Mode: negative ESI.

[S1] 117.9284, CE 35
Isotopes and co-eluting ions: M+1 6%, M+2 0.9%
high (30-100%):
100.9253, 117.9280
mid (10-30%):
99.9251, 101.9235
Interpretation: Likely inorganic or metal-containing ion. This scan alone may not settle the call. Confidence 0.78. Elutes at 541 s.

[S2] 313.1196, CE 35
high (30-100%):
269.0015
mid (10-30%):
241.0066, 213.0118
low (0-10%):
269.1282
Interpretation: The ion is C17H17N2O4-. This scan alone may not settle the call. Much of the strong signal is not assigned to this ion. The spectrum may be mixed. Elutes at 542 s.

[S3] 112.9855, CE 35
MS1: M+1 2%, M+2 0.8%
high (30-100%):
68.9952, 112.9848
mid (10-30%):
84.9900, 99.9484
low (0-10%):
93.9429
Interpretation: Best ion formula, uncertain: C2F3O2-. Confidence 0.54. Elutes at 542 s.
Peaks:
  68.9952 CF3- loss of CO2
  84.9900 CF3O- loss of CO
  112.9848 precursor
Chance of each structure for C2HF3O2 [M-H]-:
  Trifluoroacetic acid, O=C(O)C(F)(F)F: 41%
  something else: 59%

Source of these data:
Organism or sample type: Homo sapiens
Acquired on: Thermo Fusion Tribrid Orbitrap
Study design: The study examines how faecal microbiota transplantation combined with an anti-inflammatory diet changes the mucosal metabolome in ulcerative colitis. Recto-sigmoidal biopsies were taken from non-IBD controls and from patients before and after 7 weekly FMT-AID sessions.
Sample: clinical group: non-IBD control; material: colon biopsy; treatment: none (non-IBD control); factor: Control; chromatography: Reversed phase; ACQUITY UPLC CSH C18 (100 x 1 mm, 1.7 um)
Title: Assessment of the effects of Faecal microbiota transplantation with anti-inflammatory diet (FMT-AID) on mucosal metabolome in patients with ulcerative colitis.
